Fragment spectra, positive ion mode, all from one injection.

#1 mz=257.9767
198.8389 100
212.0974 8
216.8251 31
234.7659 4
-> Likely inorganic or metal-containing ion. (p = 0.65). Retention time: 10.2 min. Collision energy 35.

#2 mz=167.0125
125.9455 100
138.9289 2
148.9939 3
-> Likely inorganic or metal-containing ion. (p = 0.65). Retention time: 10.2 min. Collision energy 35.

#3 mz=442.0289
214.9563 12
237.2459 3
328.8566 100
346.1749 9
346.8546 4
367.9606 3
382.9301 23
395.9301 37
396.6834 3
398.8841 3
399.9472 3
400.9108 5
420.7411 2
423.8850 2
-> Likely inorganic or metal-containing ion. (p = 0.65) The spectrum may be mixed. Retention time: 10.1 min. Collision energy 35.

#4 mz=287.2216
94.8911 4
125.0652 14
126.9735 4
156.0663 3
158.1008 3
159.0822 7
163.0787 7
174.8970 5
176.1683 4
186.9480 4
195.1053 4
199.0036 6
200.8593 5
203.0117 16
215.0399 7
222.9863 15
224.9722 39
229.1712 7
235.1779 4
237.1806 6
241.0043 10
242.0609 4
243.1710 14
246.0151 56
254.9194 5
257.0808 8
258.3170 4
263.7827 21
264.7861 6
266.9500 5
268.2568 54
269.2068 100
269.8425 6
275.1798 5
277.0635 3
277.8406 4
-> Tentative composition C16H31O4+. Some main peaks are unassigned, so the spectrum may be mixed. Retention time: 10.4 min. Collision energy 35.

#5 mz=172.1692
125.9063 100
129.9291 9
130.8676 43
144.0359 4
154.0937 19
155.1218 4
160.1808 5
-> Tentative composition C10H22NO+. Some main peaks are unassigned, so the spectrum may be mixed. The spectrum may be mixed. Retention time: 10.4 min. Collision energy 35.

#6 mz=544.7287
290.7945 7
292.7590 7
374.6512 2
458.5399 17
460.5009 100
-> Likely inorganic or metal-containing ion. (p = 0.80). Retention time: 10.7 min. Collision energy 35.

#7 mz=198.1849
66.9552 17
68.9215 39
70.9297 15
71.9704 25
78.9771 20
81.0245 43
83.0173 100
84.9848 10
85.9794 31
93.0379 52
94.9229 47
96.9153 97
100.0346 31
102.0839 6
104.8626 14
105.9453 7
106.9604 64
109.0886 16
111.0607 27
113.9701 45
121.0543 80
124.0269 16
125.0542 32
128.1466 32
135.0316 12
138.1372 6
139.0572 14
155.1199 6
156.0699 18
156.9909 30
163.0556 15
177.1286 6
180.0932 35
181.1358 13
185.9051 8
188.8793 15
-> Tentative composition C12H24NO+. Some main peaks are unassigned, so the spectrum may be mixed. Retention time: 10.4 min. Collision energy 35.

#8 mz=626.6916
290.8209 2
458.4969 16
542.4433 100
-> Likely inorganic or metal-containing ion. A better scan would help confirm this. (p = 0.78). Retention time: 10.7 min. Collision energy 35.

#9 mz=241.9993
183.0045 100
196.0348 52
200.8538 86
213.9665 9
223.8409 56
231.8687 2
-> Likely inorganic or metal-containing ion. A better scan would help confirm this. (p = 0.78). Retention time: 10.2 min. Collision energy 35.

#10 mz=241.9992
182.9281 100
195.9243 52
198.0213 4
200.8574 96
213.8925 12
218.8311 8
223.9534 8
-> Likely inorganic or metal-containing ion. (p = 0.65). Retention time: 10.1 min. Collision energy 35.

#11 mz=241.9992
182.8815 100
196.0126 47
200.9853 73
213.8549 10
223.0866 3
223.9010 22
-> Likely inorganic or metal-containing ion. (p = 0.65). Retention time: 10.2 min. Collision energy 35.

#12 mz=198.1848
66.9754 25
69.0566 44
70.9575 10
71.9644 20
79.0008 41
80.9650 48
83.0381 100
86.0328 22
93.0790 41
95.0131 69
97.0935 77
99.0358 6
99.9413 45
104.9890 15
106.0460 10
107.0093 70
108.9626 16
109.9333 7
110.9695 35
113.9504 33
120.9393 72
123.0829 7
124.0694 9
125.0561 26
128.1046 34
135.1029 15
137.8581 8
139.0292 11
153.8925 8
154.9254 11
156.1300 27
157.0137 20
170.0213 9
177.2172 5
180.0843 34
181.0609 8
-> Tentative composition C12H24NO+. Some main peaks are unassigned, so the spectrum may be mixed. The spectrum may be mixed. Retention time: 10.5 min. Collision energy 35.

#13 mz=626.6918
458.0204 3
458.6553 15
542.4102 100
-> Likely inorganic or metal-containing ion. A better scan would help confirm this. (p = 0.78). Retention time: 10.7 min. Collision energy 35.

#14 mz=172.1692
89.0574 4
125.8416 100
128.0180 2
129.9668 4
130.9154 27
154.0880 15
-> Tentative composition C10H22NO+. Some main peaks are unassigned, so the spectrum may be mixed. The spectrum may be mixed. Retention time: 10.3 min. Collision energy 35.

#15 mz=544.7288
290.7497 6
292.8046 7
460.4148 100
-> Likely inorganic or metal-containing ion. A better scan would help confirm this. (p = 0.78). Retention time: 10.7 min. Collision energy 35.

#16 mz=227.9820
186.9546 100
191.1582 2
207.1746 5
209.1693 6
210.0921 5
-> Likely inorganic or metal-containing ion. A better scan would help confirm this. (p = 0.78). Retention time: 10.4 min. Collision energy 35.

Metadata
Listed for the study as a whole: Petroselinum crispum, blank sample
MS platform: LTQ-FT (Thermo Fisher Scientific)
Sample metadata: tissue: shoot; cultivar: Paramount; treatment: greenhouse grown, 15N labeled; organism: Petroselinum crispum
Data set: LC-MS analysis of parsley
Repository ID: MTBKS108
